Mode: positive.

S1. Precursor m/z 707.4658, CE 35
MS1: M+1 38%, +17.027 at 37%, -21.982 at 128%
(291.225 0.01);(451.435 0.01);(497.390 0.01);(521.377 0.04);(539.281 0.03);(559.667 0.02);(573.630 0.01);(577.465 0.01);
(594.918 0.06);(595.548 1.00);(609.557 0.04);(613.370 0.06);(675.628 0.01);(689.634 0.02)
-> Best ion formula, uncertain: C38H69NaO8P+. Another ion of the same compound would help confirm this. Some main peaks are unassigned, so the spectrum may be mixed. Elutes at 41.2 min.

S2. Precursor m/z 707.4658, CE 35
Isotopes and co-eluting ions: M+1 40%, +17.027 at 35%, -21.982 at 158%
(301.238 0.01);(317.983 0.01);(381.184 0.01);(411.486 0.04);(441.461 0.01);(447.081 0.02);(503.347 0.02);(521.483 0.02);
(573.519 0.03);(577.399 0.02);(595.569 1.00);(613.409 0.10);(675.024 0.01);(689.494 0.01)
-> Best ion formula, uncertain: C38H69NaO8P+. Another ion of the same compound would help confirm this. Some main peaks are unassigned, so the spectrum may be mixed. Elutes at 41.3 min.

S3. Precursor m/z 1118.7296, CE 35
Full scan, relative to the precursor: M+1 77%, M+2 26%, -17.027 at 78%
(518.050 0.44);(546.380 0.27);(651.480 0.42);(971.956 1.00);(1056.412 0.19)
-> Best ion formula, uncertain: C60H96N9O11+. Another ion of the same compound would help confirm this. Some main peaks are unassigned, so the spectrum may be mixed. Elutes at 41.2 min.

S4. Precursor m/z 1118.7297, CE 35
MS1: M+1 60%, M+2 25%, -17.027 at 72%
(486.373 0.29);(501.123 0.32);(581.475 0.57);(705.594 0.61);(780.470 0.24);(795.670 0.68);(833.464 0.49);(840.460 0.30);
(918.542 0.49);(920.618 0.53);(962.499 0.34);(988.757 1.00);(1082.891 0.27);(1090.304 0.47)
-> Best ion formula, uncertain: C60H96N9O11+. Another ion of the same compound would help confirm this. Estimated probability 0.66. Elutes at 41.6 min.

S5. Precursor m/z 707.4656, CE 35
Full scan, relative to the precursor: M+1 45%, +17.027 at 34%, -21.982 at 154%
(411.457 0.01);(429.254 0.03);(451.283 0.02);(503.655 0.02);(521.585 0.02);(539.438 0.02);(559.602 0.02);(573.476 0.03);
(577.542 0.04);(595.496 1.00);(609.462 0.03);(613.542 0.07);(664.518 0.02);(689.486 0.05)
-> Best ion formula, uncertain: C38H69NaO8P+. Another ion of the same compound would help confirm this. Elutes at 41.2 min.

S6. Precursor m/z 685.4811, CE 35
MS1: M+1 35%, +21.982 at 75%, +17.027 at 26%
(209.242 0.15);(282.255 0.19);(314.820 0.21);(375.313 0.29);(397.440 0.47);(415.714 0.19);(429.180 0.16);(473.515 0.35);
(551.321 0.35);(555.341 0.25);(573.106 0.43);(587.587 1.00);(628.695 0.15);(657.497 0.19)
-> Best ion formula, uncertain: C38H70O8P+. This scan alone may not settle the call. Some main peaks are unassigned, so the spectrum may be mixed. Elutes at 41.3 min.

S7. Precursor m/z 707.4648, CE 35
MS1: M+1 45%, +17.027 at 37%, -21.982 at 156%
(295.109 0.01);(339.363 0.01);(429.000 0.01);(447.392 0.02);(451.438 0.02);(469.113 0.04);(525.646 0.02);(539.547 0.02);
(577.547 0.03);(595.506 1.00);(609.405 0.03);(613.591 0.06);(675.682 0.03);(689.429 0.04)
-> Best ion formula, uncertain: C38H69NaO8P+. Another ion of the same compound would help confirm this. Some main peaks are unassigned, so the spectrum may be mixed. Elutes at 41.2 min.

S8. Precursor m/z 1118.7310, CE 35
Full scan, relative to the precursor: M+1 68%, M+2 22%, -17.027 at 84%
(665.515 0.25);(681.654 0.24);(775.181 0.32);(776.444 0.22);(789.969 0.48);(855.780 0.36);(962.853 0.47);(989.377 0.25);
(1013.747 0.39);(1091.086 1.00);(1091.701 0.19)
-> Best ion formula, uncertain: C60H96N9O11+. Another ion of the same compound would help confirm this. Some main peaks are unassigned, so the spectrum may be mixed. Elutes at 41.4 min.

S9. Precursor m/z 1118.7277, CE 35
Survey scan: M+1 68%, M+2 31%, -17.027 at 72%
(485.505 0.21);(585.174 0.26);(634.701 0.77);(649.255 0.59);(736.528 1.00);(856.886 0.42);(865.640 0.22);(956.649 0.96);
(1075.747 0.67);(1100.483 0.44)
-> Best ion formula, uncertain: C60H96N9O11+. Another ion of the same compound would help confirm this. Estimated probability 0.62. Elutes at 41.4 min.

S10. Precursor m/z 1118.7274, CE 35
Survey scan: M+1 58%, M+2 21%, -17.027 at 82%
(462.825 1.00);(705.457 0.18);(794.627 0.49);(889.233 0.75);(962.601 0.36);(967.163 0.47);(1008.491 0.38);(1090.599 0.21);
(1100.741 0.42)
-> Losses from the precursor: C12H20O10 to 794.627. Best ion formula, uncertain: C60H96N9O11+. Another ion of the same compound would help confirm this. Some main peaks are unassigned, so the spectrum may be mixed. Elutes at 41.3 min.

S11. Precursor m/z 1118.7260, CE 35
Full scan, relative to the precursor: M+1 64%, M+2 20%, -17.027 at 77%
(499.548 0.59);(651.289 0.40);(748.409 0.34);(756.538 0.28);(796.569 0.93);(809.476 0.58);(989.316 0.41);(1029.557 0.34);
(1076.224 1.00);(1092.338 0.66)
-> Best ion formula, uncertain: C60H96N9O11+. Another ion of the same compound would help confirm this. Elutes at 41.2 min.

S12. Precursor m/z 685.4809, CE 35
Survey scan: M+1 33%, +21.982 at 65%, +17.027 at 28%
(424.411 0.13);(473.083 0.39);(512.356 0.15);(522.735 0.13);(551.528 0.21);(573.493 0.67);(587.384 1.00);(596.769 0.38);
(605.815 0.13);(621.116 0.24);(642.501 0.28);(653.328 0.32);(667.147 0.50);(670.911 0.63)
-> Best ion formula, uncertain: C38H70O8P+. This scan alone may not settle the call. Some main peaks are unassigned, so the spectrum may be mixed. Elutes at 41.5 min.

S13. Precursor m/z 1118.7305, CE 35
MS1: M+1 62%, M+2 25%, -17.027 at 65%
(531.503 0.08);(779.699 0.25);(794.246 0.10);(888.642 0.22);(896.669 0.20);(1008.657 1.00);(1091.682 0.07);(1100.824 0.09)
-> Best ion formula, uncertain: C60H96N9O11+. Another ion of the same compound would help confirm this. Estimated probability 0.58. Elutes at 41.5 min.

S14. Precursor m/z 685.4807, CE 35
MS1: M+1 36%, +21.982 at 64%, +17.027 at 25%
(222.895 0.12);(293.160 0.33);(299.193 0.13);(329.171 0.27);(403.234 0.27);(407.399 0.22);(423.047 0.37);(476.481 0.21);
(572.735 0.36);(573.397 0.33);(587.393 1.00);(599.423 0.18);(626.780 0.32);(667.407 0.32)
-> Best ion formula, uncertain: C38H70O8P+. This scan alone may not settle the call. Some main peaks are unassigned, so the spectrum may be mixed. Elutes at 41.2 min.

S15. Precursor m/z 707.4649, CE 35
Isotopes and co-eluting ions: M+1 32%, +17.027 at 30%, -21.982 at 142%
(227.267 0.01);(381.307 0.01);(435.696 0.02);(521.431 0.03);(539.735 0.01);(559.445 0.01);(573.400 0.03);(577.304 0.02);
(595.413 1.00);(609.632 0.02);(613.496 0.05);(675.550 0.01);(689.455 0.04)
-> A weak lead: PA 35:3, C38H69O8P, [M+Na]+. Another ion of the same compound would help confirm this. Estimated probability 0.68. Elutes at 41.1 min.

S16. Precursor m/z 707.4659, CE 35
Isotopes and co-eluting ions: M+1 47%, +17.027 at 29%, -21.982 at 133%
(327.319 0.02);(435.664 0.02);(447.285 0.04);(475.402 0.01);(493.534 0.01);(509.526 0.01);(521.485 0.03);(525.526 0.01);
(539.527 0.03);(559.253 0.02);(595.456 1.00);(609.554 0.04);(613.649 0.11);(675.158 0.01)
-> Best ion formula, uncertain: C38H69NaO8P+. Another ion of the same compound would help confirm this. Elutes at 41.3 min.

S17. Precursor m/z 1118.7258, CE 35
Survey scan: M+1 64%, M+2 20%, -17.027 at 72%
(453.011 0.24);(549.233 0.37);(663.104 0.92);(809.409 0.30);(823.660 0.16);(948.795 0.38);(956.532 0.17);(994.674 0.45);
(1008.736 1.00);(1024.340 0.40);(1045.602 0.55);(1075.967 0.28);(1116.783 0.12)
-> Best ion formula, uncertain: C60H96N9O11+. Another ion of the same compound would help confirm this. Some main peaks are unassigned, so the spectrum may be mixed. Elutes at 41.1 min.

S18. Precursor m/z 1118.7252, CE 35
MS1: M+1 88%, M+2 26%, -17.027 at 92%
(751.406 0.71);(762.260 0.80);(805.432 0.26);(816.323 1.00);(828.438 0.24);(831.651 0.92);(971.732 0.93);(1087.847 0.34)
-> Best ion formula, uncertain: C60H96N9O11+. Another ion of the same compound would help confirm this. Estimated probability 0.70. Elutes at 41.5 min.

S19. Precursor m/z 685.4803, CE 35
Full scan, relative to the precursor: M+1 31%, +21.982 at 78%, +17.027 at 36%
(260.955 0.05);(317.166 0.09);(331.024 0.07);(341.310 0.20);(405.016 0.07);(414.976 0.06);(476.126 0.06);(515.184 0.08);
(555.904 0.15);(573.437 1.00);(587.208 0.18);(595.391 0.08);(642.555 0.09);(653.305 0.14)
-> Best ion formula, uncertain: C38H70O8P+. This scan alone may not settle the call. Elutes at 41.4 min.

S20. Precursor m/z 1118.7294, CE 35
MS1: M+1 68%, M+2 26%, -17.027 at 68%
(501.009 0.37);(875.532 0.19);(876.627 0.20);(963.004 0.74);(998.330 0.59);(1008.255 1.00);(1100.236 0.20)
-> Best ion formula, uncertain: C60H96N9O11+. Another ion of the same compound would help confirm this. Some main peaks are unassigned, so the spectrum may be mixed. Elutes at 41.3 min.

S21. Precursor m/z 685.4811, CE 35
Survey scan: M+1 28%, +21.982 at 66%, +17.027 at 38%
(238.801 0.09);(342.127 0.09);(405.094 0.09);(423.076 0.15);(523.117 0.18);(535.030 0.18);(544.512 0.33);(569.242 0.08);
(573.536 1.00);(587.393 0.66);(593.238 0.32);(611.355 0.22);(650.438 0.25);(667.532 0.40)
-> Best ion formula, uncertain: C38H70O8P+. This scan alone may not settle the call. Some main peaks are unassigned, so the spectrum may be mixed. Elutes at 41.2 min.

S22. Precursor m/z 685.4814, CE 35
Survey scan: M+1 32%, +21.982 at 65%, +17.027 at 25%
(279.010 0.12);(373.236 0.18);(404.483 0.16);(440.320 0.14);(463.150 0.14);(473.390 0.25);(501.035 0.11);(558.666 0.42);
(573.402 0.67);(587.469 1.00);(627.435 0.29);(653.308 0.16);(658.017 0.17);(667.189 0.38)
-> A weak lead: PA 35:3, C38H69O8P, [M+H]+. This scan alone may not settle the call. Estimated probability 0.69. Elutes at 41.1 min.

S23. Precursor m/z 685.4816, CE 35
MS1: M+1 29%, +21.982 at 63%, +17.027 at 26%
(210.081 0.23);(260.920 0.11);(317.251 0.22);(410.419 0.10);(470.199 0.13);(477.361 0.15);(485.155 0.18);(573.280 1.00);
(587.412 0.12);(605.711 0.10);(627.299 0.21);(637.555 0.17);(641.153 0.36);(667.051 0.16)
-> Best ion formula, uncertain: C38H70O8P+. This scan alone may not settle the call. Some main peaks are unassigned, so the spectrum may be mixed. Elutes at 41.3 min.

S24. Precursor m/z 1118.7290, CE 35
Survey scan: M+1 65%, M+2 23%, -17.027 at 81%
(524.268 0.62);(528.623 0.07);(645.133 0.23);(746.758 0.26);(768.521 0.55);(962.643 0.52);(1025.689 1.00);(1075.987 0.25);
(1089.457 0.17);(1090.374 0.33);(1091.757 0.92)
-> Best ion formula, uncertain: C60H96N9O11+. Another ion of the same compound would help confirm this. Some main peaks are unassigned, so the spectrum may be mixed. Elutes at 41.5 min.

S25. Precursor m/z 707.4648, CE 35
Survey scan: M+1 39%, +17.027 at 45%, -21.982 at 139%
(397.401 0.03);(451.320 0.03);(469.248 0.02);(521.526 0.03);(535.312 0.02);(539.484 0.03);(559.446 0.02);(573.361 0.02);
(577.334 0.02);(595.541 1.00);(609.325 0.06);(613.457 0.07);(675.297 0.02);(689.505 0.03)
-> Best ion formula, uncertain: C38H69NaO8P+. Another ion of the same compound would help confirm this. Some main peaks are unassigned, so the spectrum may be mixed. Elutes at 41.3 min.

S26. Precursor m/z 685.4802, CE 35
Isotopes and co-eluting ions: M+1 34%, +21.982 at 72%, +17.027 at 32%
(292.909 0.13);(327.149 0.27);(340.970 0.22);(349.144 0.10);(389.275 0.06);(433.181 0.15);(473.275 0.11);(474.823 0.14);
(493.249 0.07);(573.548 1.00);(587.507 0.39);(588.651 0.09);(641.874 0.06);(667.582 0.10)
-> Losses from the precursor: H3PO4 to 587.507. Best ion formula, uncertain: C38H70O8P+. This scan alone may not settle the call. Some main peaks are unassigned, so the spectrum may be mixed. Elutes at 41.3 min.

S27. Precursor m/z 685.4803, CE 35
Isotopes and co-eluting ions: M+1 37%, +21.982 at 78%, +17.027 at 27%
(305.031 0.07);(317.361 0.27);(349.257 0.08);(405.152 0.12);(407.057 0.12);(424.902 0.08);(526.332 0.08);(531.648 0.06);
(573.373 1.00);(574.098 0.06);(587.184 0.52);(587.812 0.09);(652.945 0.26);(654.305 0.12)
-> Best ion formula, uncertain: C38H70O8P+. This scan alone may not settle the call. Some main peaks are unassigned, so the spectrum may be mixed. Elutes at 41.2 min.

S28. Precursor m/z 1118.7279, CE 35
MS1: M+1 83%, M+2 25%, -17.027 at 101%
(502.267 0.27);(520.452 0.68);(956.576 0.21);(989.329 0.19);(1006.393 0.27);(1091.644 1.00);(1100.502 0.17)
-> Best ion formula, uncertain: C60H96N9O11+. Another ion of the same compound would help confirm this. Some main peaks are unassigned, so the spectrum may be mixed. Elutes at 41.2 min.

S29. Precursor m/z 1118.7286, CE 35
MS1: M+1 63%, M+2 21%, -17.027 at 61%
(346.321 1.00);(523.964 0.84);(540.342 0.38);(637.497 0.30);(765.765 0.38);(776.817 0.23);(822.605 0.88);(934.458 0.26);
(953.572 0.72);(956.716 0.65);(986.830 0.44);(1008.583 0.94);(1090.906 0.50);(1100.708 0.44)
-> Best ion formula, uncertain: C60H96N9O11+. Another ion of the same compound would help confirm this. Elutes at 41.3 min.

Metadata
Species named by the depositors: Brassica oleracea var. capitata
Mass spectrometer: LTQ-FT (Thermo Fisher Scientific)
Run details: tissue: leaf; organism: Brassica oleracea var. capitata; cultivar: Hatukoi
Project: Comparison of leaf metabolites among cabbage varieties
